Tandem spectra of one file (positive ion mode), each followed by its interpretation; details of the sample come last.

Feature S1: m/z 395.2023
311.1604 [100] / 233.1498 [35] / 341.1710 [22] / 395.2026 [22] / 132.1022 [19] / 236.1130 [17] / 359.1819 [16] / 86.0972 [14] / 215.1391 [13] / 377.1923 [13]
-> Likely formula C16H30N2O9 ([M+H]+, ion C16H31N2O9+). Class: Carboxylic acids and derivatives. (p = 0.87). RT 0.9 min.
Annotated peaks: 86.0972 C5H12N+; 132.1022 C6H14NO2+; 215.1391 C10H19N2O3+; 233.1498 C10H21N2O4+; 236.1130 C9H18NO6+; 311.1604 C15H23N2O5+ (CH8O4 lost); 341.1710 C16H25N2O6+ (3 H2O lost); 359.1819 C16H27N2O7+ (2 H2O lost); 377.1923 C16H29N2O8+ (H2O lost); 395.2026 C16H31N2O9+ precursor

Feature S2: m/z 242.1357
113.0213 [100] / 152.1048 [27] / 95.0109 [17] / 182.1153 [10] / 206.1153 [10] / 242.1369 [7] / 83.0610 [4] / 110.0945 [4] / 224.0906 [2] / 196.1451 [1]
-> Tentative composition C10H21NNaO4+. (p = 0.86). RT 0.9 min.
Annotated peaks: 95.0109 C3H4NaO2+; 113.0213 C3H6NaO3+; 152.1048 C7H15NNaO+ (C3H6O3 lost); 182.1153 C8H17NNaO2+ (C2H4O2 lost); 242.1369 C10H21NNaO4+ precursor

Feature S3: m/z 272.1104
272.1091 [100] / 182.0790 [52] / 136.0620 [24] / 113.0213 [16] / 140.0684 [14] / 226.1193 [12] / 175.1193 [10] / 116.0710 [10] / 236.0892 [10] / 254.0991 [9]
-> Neutral losses: H2O to 254.0991, 2 H2O to 236.0892, C5H8O4 to 140.0684. Small ions: 136.0620 C5H6N5+, 116.0710 C5H10NO2+. Often a marker: 136.0620 (protonated adenine); isomers are possible. RT 0.3 min.

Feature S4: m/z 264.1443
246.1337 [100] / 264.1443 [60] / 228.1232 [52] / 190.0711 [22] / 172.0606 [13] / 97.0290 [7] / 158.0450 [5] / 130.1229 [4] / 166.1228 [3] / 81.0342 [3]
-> [M+H]+ of C11H21NO6; a weak lead is 3,4,5,6-tetrahydroxy-N-(3-methylbutyl)oxane-2-carboxamide, CC(C)CCNC(=O)C1OC(O)C(O)C(O)C1O or something close to it. Class: Organooxygen compounds. (p = 0.58). RT 0.9 min.
Annotated peaks: 97.0290 C5H5O2+; 190.0711 C7H12NO5+ (C4H10O lost); 228.1232 C11H18NO4+ (2 H2O lost); 246.1337 C11H20NO5+ (H2O lost); 264.1443 C11H22NO6+ precursor
Chance of each structure for C11H21NO6 [M+H]+: 3,4,5,6-tetrahydroxy-N-(3-methylbutyl)oxane-2-carboxamide, CC(C)CCNC(=O)C1OC(O)C(O)C(O)C1O (58%); 3,4,5,6-tetrahydroxy-N-pentyloxane-2-carboxamide, CCCCCNC(=O)C1OC(O)C(O)C(O)C1O (15%); none of these (27%)

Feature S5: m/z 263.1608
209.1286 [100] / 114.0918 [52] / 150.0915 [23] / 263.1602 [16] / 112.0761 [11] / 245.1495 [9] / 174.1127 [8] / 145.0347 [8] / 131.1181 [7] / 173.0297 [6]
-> Likely formula C11H22N2O5 ([M+H]+, ion C11H23N2O5+). (p = 0.84). RT 0.4 min.
Annotated peaks: 112.0761 C6H10NO+; 114.0918 C6H12NO+; 131.1181 C6H15N2O+; 150.0915 C9H12NO+; 174.1127 C8H16NO3+ (C3H7NO2 lost); 209.1286 C11H17N2O2+ (3 H2O lost); 245.1495 C11H21N2O4+ (H2O lost); 263.1602 C11H23N2O5+ precursor
Chance of each structure for C11H22N2O5 [M+H]+: CC(=O)NCCCCNCC(=O)C(O)C(O)CO (in silico) (14%); none of these (86%)

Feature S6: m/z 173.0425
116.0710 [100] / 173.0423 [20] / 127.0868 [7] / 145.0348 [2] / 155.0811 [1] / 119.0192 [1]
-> Unknown. RT 0.4 min.

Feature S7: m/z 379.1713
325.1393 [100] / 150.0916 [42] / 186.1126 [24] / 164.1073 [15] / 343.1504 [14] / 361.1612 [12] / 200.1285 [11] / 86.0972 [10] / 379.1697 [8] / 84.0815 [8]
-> Likely formula C15H26N2O9 ([M+H]+, ion C15H27N2O9+). (p = 0.82). RT 0.4 min.
Annotated peaks: 84.0815 C5H10N+; 86.0972 C5H12N+; 150.0916 C9H12NO+; 164.1073 C10H14NO+; 186.1126 C9H16NO3+; 200.1285 C10H18NO3+; 325.1393 C15H21N2O6+ (3 H2O lost); 343.1504 C15H23N2O7+ (2 H2O lost); 361.1612 C15H25N2O8+ (H2O lost); 379.1697 C15H27N2O9+ precursor
Chance of each structure for C15H26N2O9 [M+H]+: CC(C)C(NCC1(O)OCC(O)C1O)C(=O)NC(CCC(=O)O)C(=O)O (in silico) (17%); none of these (83%)

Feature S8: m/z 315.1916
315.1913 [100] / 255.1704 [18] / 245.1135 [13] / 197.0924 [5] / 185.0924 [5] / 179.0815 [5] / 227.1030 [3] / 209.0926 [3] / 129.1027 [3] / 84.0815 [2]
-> Neutral losses: C2H4O2 to 255.1704. Small ions: 129.1027 C6H13N2O+, 84.0815 C5H10N+. Ranked ion formulas (unconfirmed): C15H27N2O5+ (82% of fragment height). RT 0.3 min.

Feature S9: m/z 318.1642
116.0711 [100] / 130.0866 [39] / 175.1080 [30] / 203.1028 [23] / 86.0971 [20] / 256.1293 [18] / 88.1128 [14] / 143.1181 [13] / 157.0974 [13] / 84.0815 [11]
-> [M+H]+ of C13H23N3O6; a weak lead is Thr-Thr-Pro, CC(O)C(N)C(=O)NC(C(=O)N1CCCC1C(=O)O)C(C)O or something close to it. (p = 0.50). RT 0.5 min.
Annotated peaks: 84.0815 C5H10N+; 86.0971 C5H12N+; 88.1128 C5H14N+; 116.0711 C5H10NO2+; 130.0866 C6H12NO2+; 143.1181 C7H15N2O+; 157.0974 C7H13N2O2+; 175.1080 C7H15N2O3+; 203.1028 C8H15N2O4+; 256.1293 C11H18N3O4+ (C2H6O2 lost)
Chance of each structure for C13H23N3O6 [M+H]+: Thr-Thr-Pro, CC(O)C(N)C(=O)NC(C(=O)N1CCCC1C(=O)O)C(C)O (21%); none of these (79%)

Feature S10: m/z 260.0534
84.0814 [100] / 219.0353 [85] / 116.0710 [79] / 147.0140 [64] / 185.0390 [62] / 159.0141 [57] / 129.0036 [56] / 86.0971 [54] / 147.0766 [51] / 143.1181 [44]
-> Tentative composition C8H15KNO6+. Another ion of the same compound would help confirm this. Some main peaks are unassigned, so the spectrum may be mixed. RT 0.3 min.

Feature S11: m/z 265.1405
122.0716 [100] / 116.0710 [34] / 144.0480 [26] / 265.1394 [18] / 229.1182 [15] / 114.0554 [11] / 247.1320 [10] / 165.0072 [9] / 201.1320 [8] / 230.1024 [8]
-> Small ions: 122.0716 C6H8N3+, 116.0710 C5H10NO2+, 114.0554 C5H8NO2+. RT 0.4 min.

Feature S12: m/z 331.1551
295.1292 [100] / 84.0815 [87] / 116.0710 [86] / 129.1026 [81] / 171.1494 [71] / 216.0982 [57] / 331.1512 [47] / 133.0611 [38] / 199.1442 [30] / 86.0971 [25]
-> Small ions: 129.1026 C6H13N2O+, 116.0710 C5H10NO2+, 86.0971 C5H12N+, 84.0815 C5H10N+. Often a marker: 86.0971 (leucine or isoleucine immonium), 84.0815 (lysine or pipecolate immonium); isomers are possible. RT 0.5 min.

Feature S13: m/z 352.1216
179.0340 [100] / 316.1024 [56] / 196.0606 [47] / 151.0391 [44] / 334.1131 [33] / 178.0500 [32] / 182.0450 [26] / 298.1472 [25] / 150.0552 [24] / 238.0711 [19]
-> [M+H]+ of C13H21NO10; a weak lead is N-Acetyl-9-O-acetylneuraminic acid, CC(=O)NC1C(O)CC(O)(C(=O)O)OC1C(O)C(O)COC(C)=O or something close to it. (p = 0.51). RT 0.4 min.
Annotated peaks: 150.0552 C8H8NO2+; 151.0391 C8H7O3+; 178.0500 C9H8NO3+; 179.0340 C9H7O4+; 182.0450 C8H8NO4+; 238.0711 C11H12NO5+; 316.1024 C13H18NO8+ (2 H2O lost); 334.1131 C13H20NO9+ (H2O lost)
Chance of each structure for C13H21NO10 [M+H]+: N-Acetyl-9-O-acetylneuraminic acid, CC(=O)NC1C(O)CC(O)(C(=O)O)OC1C(O)C(O)COC(C)=O (38%); 7-O-Acetyl-N-acetylneuraminic acid, CC(=O)NC1C(O)CC(O)(C(=O)O)OC1C(OC(C)=O)C(O)CO (7%); CC(=O)OCC(O)C(O)C1OC(O)(C(=O)O)CC(O)(C(C)=O)C1N (4%); CC(=O)NC1C(OC(C)=O)CC(O)(C(=O)O)OC1C(O)C(O)CO (4%); none of these (47%)

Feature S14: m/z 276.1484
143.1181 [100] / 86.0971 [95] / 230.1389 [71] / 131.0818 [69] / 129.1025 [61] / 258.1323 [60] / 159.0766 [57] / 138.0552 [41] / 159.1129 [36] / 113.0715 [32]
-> Small ions: 131.0818 C5H11N2O2+, 129.1025 C6H13N2O+, 113.0715 C5H9N2O+, 86.0971 C5H12N+. Often a marker: 86.0971 (leucine or isoleucine immonium); isomers are possible. RT 0.5 min.

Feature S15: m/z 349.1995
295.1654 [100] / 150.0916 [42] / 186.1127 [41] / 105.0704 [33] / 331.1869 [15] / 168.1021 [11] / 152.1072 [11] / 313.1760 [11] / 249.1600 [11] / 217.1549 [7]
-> Likely formula C15H28N2O7 ([M+H]+, ion C15H29N2O7+). (p = 0.90). RT 1.0 min.
Annotated peaks: 105.0704 C8H9+; 150.0916 C9H12NO+; 152.1072 C9H14NO+; 168.1021 C9H14NO2+; 186.1127 C9H16NO3+; 217.1549 C10H21N2O3+; 249.1600 C14H21N2O2+; 295.1654 C15H23N2O4+ (3 H2O lost); 313.1760 C15H25N2O5+ (2 H2O lost); 331.1869 C15H27N2O6+ (H2O lost)

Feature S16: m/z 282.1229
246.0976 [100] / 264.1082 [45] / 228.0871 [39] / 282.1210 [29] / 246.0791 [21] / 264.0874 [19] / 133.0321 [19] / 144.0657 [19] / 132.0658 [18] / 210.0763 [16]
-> Small ions: 144.0657 C6H10NO3+, 132.0658 C5H10NO3+. RT 0.4 min.

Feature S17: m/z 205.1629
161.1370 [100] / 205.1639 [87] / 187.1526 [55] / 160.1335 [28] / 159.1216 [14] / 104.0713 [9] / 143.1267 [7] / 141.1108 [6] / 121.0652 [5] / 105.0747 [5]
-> The ion is C10H22NO3+. The selected precursor is its M+1 isotope peak. RT 0.9 min.

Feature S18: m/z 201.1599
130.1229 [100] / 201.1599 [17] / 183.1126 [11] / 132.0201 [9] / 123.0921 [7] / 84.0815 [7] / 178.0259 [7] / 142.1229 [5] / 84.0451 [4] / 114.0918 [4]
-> Likely formula C10H20N2O2 ([M+H]+, ion C10H21N2O2+). (p = 0.83). RT 0.4 min.
Annotated peaks: 84.0451 C4H6NO+; 84.0815 C5H10N+; 114.0918 C6H12NO+ (C4H9NO lost); 123.0921 C7H11N2+ (C3H10O2 lost); 130.1229 C7H16NO+ (C3H5NO lost); 142.1229 C8H16NO+ (C2H5NO lost); 201.1599 C10H21N2O2+ precursor

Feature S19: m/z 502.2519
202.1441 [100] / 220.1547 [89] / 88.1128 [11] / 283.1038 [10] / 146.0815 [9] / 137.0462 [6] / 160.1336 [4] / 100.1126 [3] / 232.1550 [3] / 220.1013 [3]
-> Small ions: 146.0815 C6H12NO3+, 88.1128 C5H14N+. RT 0.6 min.

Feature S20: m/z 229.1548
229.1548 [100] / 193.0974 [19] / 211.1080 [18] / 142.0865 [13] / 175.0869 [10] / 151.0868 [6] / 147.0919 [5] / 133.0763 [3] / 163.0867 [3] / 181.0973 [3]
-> The ion is C11H21N2O3+. RT 0.6 min.

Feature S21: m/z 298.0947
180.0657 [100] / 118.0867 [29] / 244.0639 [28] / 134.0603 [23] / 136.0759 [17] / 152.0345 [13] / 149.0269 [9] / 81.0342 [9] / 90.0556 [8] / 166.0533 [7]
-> Likely formula C10H19NO7S ([M+H]+, ion C10H20NO7S+). (p = 0.74). RT 0.4 min.
Annotated peaks: 81.0342 C5H5O+; 90.0556 C3H8NO2+; 118.0867 C5H12NO2+; 134.0603 C8H8NO+; 136.0759 C8H10NO+; 149.0269 C5H9O3S+; 152.0345 C7H6NO3+; 166.0533 C5H12NO3S+; 180.0657 C9H10NO3+; 244.0639 C10H14NO4S+ (3 H2O lost)

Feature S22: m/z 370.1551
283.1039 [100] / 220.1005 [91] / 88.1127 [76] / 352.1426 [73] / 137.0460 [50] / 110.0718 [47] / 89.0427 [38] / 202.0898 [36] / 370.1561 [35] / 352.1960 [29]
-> Small ions: 137.0460 C5H5N4O+, 88.1127 C5H14N+. RT 0.6 min.

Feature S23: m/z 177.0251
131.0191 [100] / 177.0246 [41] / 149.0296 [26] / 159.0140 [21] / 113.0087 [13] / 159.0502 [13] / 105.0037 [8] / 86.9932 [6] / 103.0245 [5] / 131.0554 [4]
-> Neutral losses: H2O to 159.0140, CO to 149.0296, CH2O2 to 131.0191, CH2O2 + H2O to 113.0087. RT 0.4 min.

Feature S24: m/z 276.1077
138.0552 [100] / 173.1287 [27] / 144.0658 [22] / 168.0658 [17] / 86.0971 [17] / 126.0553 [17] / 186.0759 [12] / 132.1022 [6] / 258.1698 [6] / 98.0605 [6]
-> [M+H-H2O]+ of C11H19NO8, probably N-Acetylmuramic Acid, CC(=O)NC1C(O)OC(CO)C(O)C1OC(C)C(=O)O. (p = 0.74). RT 0.9 min.
Annotated peaks: 86.0971 C5H12N+; 98.0605 C5H8NO+; 126.0553 C6H8NO2+; 132.1022 C6H14NO2+; 138.0552 C7H8NO2+; 144.0658 C6H10NO3+; 168.0658 C8H10NO3+; 186.0759 C8H12NO4+ (C3H6O3 lost)
Chance of each structure: N-Acetylmuramic Acid, CC(=O)NC1C(O)OC(CO)C(O)C1OC(C)C(=O)O as [M+H-H2O]+ (74%); CC(O)=NC1C2OCC(O2)C(O)C1OC(C)C(=O)O as [M+H]+ (13%); none of these (13%)

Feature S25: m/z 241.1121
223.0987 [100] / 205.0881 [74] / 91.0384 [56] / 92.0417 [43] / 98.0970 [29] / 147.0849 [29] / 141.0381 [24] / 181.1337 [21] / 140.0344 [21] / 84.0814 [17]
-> Small ions: 98.0970 C6H12N+, 84.0814 C5H10N+. Often a marker: 84.0814 (lysine or pipecolate immonium); isomers are possible. RT 0.5 min.

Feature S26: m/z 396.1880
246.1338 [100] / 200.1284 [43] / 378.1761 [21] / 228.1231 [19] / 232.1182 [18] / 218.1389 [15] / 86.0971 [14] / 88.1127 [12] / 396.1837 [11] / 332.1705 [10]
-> Likely formula C16H29NO10 ([M+H]+, ion C16H30NO10+). (p = 0.77). RT 0.5 min.
Annotated peaks: 86.0971 C5H12N+; 88.1127 C5H14N+; 200.1284 C10H18NO3+; 218.1389 C10H20NO4+; 228.1231 C11H18NO4+; 232.1182 C10H18NO5+; 246.1338 C11H20NO5+; 332.1705 C15H26NO7+ (CH2O2 + H2O lost); 378.1761 C16H28NO9+ (H2O lost); 396.1837 C16H30NO10+ precursor

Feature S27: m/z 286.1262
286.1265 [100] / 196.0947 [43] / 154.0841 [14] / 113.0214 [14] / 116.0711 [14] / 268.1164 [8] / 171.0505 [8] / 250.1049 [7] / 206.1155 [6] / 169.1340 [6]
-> Likely formula C11H21NO6 ([M+Na]+, ion C11H21NNaO6+). (p = 0.82). RT 0.6 min.
Annotated peaks: 113.0214 C3H6NaO3+; 116.0711 C5H10NO2+; 154.0841 C6H13NNaO2+; 196.0947 C8H15NNaO3+ (C3H6O3 lost); 206.1155 C10H17NNaO2+ (CH4O4 lost); 268.1164 C11H19NNaO5+ (H2O lost); 286.1265 C11H21NNaO6+ precursor

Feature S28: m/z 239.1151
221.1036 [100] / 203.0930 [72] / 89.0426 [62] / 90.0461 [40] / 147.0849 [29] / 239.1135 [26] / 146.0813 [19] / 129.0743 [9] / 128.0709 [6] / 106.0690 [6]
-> The ion is C9H20NO4S+. The selected precursor is its M+1 isotope peak. RT 0.3 min.

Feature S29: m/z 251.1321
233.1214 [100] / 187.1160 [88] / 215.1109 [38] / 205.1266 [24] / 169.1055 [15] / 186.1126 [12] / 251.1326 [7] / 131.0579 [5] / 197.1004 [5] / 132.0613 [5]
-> Tentative composition C10H20NO6+. The selected precursor is its M+1 isotope peak. RT 0.4 min.

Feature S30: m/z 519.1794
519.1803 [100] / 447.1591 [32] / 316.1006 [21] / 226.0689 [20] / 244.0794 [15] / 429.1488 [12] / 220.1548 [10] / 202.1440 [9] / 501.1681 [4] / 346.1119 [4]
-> [M+Na]+ of C19H32N2O13, probably (NAG)(NAM)-None, CC(=O)NC1C(OC2C(CO)OC(O)C(NC(C)=O)C2OC(C)C(=O)O)OC(CO)C(O)C1O. Class: Organooxygen compounds. (p = 0.74). RT 0.6 min.
Annotated peaks: 202.1440 C10H20NO3+; 220.1548 C10H22NO4+; 226.0689 C8H13NNaO5+; 244.0794 C8H15NNaO6+; 316.1006 C11H19NNaO8+; 346.1119 C12H21NNaO9+; 429.1488 C16H26N2NaO10+ (C3H6O3 lost); 447.1591 C16H28N2NaO11+ (C3H4O2 lost); 501.1681 C19H30N2NaO12+ (H2O lost); 519.1803 C19H32N2NaO13+ precursor
Chance of each structure for C19H32N2O13 [M+Na]+: (NAG)(NAM)-None, CC(=O)NC1C(OC2C(CO)OC(O)C(NC(C)=O)C2OC(C)C(=O)O)OC(CO)C(O)C1O (74%); CC(=O)NC(C=O)C(OC(C)C(=O)O)C(OC1OC(CO)C(O)C(O)C1NC(C)=O)C(O)CO (10%); beta-MurNAc-(1->4)-GlcpNAc, CC(=O)NC1C(O)OC(CO)C(OC2OC(CO)C(O)C(OC(C)C(=O)O)C2NC(C)=O)C1O (3%); none of these (13%)

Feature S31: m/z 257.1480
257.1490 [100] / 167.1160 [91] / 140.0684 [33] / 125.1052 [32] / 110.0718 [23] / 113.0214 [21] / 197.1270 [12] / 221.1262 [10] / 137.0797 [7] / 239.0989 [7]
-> Likely formula C10H22N2O4 ([M+Na]+, ion C10H22N2NaO4+). (p = 0.88). RT 0.3 min.
Annotated peaks: 113.0214 C3H6NaO3+; 125.1052 C5H14N2Na+; 140.0684 C5H11NNaO2+; 167.1160 C7H16N2NaO+ (C3H6O3 lost); 197.1270 C8H18N2NaO2+ (C2H4O2 lost); 257.1490 C10H22N2NaO4+ precursor

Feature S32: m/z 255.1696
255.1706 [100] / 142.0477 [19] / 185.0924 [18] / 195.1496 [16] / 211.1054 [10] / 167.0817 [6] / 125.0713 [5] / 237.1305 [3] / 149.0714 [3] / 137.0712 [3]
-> Tentative composition C13H23N2O3+. This scan alone may not settle the call. (p = 0.55). RT 0.9 min.
Annotated peaks: 125.0713 C6H9N2O+; 137.0712 C7H9N2O+; 167.0817 C8H11N2O2+ (C5H12O lost); 185.0924 C8H13N2O3+ (C5H10 lost); 195.1496 C11H19N2O+ (C2H4O2 lost); 255.1706 C13H23N2O3+ precursor

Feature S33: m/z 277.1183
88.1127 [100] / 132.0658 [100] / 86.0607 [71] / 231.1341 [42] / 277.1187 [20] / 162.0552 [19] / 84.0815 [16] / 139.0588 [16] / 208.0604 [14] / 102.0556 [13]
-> Tentative composition C14H17N2O4+. (p = 0.53). RT 0.6 min.
Annotated peaks: 84.0815 C5H10N+; 86.0607 C4H8NO+; 102.0556 C4H8NO2+; 132.0658 C5H10NO3+; 162.0552 C9H8NO2+; 208.0604 C10H10NO4+ (C4H7N lost); 277.1187 C14H17N2O4+ precursor

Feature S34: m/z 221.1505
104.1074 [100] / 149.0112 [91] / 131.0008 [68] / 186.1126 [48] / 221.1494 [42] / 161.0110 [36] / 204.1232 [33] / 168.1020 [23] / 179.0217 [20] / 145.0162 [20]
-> The ion is C9H21N2O4+. This scan alone may not settle the call. RT 0.3 min.

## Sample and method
Source: Mus musculus
MS platform: Q Exactive
Preparation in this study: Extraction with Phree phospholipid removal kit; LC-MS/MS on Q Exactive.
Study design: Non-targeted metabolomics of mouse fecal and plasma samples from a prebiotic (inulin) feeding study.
This injection: treatment: inulin prebiotic; extract: Phree phospholipid removal kit; material: feces
Data set: Plasma and Fecal Samples
